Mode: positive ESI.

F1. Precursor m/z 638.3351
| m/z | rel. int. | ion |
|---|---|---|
| 223.0511 | 3 |  |
| 271.2044 | 2 |  |
| 279.1141 | 3 |  |
| 335.1768 | 4 |  |
| 453.1226 | 6 | C21H27O7P2+ |
| 509.1844 | 23 | C25H35O7P2+ |
| 565.2443 | 18 |  |
| 621.3079 | 100 | C33H51O7P2+ (loss of NH3) |
| 638.3351 | 19 | C33H54NO7P2+ precursor |
ID: Tentative composition C33H54NO7P2+. It comes off at 279 s.
Possible structures for C33H50O7P2 [M+NH4]+ (probability): CC(C)(C)c1ccc(OP2OCC3(CO2)COP(=O)(Oc2ccc(C(C)(C)C)cc2C(C)(C)C)OC3)c(C(C)(C)C)c1 0.39; none of these 0.61

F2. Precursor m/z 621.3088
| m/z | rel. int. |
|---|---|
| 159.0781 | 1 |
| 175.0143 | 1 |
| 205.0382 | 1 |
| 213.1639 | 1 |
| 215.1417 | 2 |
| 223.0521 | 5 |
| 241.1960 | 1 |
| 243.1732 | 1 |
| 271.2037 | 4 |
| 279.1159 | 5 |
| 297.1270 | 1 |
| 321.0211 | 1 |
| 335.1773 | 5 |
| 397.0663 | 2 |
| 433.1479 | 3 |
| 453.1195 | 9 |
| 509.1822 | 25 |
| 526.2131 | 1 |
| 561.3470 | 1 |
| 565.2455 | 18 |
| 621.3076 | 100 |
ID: Tentative composition C33H51O7P2+. A better scan would help confirm this. It comes off at 282 s.

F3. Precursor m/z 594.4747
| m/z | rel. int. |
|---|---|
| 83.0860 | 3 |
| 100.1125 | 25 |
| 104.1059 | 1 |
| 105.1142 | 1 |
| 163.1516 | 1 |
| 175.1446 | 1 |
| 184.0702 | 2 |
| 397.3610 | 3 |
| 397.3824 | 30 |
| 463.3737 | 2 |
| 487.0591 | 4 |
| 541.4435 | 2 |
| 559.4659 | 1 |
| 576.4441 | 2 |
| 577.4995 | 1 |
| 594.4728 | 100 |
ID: By mass alone: 100.1125 C6H14N+, 83.0860 C6H11+. It comes off at 285 s.

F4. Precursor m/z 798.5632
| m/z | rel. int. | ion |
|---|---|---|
| 184.0726 | 13 | C5H15NO4P+ |
| 391.2860 | 2 | C24H39O4+ |
| 657.4928 | 1 |  |
| 700.5608 | 1 |  |
| 718.5637 | 1 |  |
| 738.4417 | 1 |  |
| 780.5505 | 18 | C44H79NO8P+ (loss of H2O) |
| 798.5618 | 100 | C44H81NO9P+ precursor |
ID: Ion C44H81NO9P+, likely [M+H]+ of C44H80NO9P; structure open. It comes off at 283 s.

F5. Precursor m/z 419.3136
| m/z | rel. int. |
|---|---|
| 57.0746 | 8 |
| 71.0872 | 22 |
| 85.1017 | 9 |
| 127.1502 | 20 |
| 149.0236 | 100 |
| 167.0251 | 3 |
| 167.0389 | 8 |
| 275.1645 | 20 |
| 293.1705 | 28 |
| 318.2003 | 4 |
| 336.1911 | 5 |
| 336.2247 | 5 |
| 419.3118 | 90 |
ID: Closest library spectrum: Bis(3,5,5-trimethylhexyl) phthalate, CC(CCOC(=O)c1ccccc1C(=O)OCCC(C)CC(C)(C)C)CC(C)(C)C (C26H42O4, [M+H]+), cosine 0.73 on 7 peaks; too weak to name it. Formula candidates: C26H43O4+, score 0.08. By mass alone: 85.1017 C6H13+. It comes off at 276 s.

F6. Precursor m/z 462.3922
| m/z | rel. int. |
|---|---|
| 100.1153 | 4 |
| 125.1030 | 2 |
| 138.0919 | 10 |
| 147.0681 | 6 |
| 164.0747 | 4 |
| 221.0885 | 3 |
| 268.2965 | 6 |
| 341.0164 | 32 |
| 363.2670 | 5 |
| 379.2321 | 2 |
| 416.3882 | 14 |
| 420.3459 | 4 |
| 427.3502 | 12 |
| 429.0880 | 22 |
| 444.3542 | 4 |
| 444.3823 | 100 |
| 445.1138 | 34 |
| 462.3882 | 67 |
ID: Losses from the precursor: H2O to 444.3823, CH2O2 to 416.3882. By mass alone: 138.0919 C8H12NO+. It comes off at 276 s.

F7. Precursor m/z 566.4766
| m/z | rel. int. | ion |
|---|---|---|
| 88.1137 | 6 |  |
| 99.0455 | 3 |  |
| 100.1117 | 6 | C6H14N+ |
| 125.0599 | 2 |  |
| 129.0529 | 2 |  |
| 155.0699 | 6 | C8H11O3+ |
| 171.0653 | 11 | C8H11O4+ |
| 315.3030 | 2 |  |
| 317.3182 | 3 |  |
| 321.3142 | 2 |  |
| 323.3305 | 12 | C22H43O+ |
| 333.3148 | 3 |  |
| 335.3281 | 3 |  |
| 347.3318 | 2 |  |
| 361.3487 | 3 |  |
| 363.3278 | 2 |  |
| 371.3299 | 2 |  |
| 379.3579 | 54 | C25H47O2+ |
| 381.3352 | 82 | C24H45O3+ |
| 389.3385 | 10 |  |
| 403.3630 | 4 |  |
| 407.3518 | 19 | C26H47O3+ |
| 421.3669 | 86 | C27H49O3+ |
| 431.3500 | 6 |  |
| 449.3630 | 29 | C28H49O4+ |
| 467.3712 | 14 | C28H51O5+ (loss of C6H13N) |
| 479.3734 | 5 | C29H51O5+ (loss of C5H13N) |
| 548.3950 | 3 |  |
| 549.4711 | 2 |  |
| 549.4988 | 2 |  |
| 566.4777 | 100 | C34H64NO5+ precursor |
ID: Tentative composition C34H64NO5+. It comes off at 264 s.

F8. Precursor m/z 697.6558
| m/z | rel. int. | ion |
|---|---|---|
| 360.3223 | 100 | C22H43NNaO+ |
| 638.4376 | 3 |  |
| 697.6536 | 10 | C44H86N2NaO2+ precursor |
ID: Tentative composition C44H86N2NaO2+. It comes off at 270 s.

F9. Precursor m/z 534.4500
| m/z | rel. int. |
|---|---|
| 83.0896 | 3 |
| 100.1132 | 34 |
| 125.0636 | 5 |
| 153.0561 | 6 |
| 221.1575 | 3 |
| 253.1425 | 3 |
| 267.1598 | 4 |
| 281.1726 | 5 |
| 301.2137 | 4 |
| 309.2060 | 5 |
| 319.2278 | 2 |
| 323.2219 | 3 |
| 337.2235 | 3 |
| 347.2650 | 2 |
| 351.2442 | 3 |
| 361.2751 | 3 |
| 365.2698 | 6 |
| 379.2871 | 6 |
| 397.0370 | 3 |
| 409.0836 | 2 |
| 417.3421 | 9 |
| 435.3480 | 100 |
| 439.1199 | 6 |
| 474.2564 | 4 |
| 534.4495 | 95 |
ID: Formula candidates: C33H60NO4+, score 0.75. Assuming C33H60NO4+: fragments: 435.3480 C27H47O4+, 379.2871 C23H39O4+, 365.2698 C22H37O4+, 309.2060 C18H29O4+. It comes off at 269 s.

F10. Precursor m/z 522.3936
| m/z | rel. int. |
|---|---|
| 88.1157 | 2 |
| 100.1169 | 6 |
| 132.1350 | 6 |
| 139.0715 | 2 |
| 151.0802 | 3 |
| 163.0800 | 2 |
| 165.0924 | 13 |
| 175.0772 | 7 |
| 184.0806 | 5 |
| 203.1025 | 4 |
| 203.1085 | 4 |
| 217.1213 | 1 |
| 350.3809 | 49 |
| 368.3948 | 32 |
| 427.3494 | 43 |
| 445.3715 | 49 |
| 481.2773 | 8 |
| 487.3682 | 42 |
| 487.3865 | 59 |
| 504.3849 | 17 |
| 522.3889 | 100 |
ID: Tentative composition C27H57NO6P+. A better scan would help confirm this. It comes off at 284 s.

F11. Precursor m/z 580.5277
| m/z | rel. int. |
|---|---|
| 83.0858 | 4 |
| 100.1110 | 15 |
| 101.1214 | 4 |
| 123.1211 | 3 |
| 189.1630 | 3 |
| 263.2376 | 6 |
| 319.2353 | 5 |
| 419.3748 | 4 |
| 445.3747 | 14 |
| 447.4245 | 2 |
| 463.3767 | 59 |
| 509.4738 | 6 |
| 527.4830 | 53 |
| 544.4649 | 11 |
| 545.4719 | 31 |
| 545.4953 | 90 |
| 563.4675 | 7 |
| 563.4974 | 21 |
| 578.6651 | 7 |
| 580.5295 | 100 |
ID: Tentative composition C36H70NO4+. It comes off at 285 s.

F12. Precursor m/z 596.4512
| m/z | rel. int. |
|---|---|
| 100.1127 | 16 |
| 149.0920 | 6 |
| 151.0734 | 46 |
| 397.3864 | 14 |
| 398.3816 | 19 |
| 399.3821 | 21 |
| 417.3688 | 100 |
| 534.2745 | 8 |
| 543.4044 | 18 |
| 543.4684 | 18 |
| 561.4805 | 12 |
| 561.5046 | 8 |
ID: Ion formula C34H62NO7+; adduct and structure open. A better scan would help confirm this. It comes off at 282 s.

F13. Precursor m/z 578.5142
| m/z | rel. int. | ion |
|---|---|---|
| 100.1133 | 4 |  |
| 279.2294 | 3 |  |
| 307.2617 | 2 |  |
| 405.3728 | 2 |  |
| 419.3519 | 3 |  |
| 449.3692 | 3 |  |
| 461.3587 | 3 |  |
| 479.3708 | 14 |  |
| 518.3066 | 3 |  |
| 525.4692 | 8 | C36H61O2+ (loss of 2 H2O + NH3) |
| 543.4754 | 28 | C36H63O3+ (loss of H2O + NH3) |
| 561.4865 | 100 | C36H65O4+ (loss of NH3) |
ID: Ion C36H68NO4+, likely [M+NH4]+ of C36H64O4; structure open. Likely class: Fatty Acyls. It comes off at 265 s.
Possible structures for C36H64O4 [M+NH4]+ (probability): CCCCCCC1C=CC(CCCCCCCC(=O)O)C(C=CCCCCCCCC(=O)O)C1CCCCCC 0.30; CCCCCC=CCC1C(CCCCCC)C=CC(CCCCCCCC(=O)O)C1CCCCCCCC(=O)O 0.13; CCCCCC1C=CC(CCCCCCCCC(=O)O)C(C=CCCCCCCCCC(=O)O)C1CCCCC 0.09; none of these 0.48

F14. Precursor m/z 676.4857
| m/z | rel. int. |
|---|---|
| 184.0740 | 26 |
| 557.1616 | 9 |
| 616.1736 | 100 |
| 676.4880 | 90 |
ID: Tentative composition C36H71NO8P+. It comes off at 279 s.

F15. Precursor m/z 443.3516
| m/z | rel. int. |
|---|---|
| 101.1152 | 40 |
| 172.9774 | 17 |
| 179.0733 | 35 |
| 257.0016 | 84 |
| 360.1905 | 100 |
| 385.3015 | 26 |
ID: Tentative composition C29H47O3+. A better scan would help confirm this. It comes off at 266 s.

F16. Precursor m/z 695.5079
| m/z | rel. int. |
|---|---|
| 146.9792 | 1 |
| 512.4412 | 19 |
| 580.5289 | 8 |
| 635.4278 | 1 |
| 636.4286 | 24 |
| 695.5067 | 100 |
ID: Ion formula C37H73N2NaO6P+; adduct and structure open. It comes off at 269 s.

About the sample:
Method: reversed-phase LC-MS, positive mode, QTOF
Run type: pooled QC
Data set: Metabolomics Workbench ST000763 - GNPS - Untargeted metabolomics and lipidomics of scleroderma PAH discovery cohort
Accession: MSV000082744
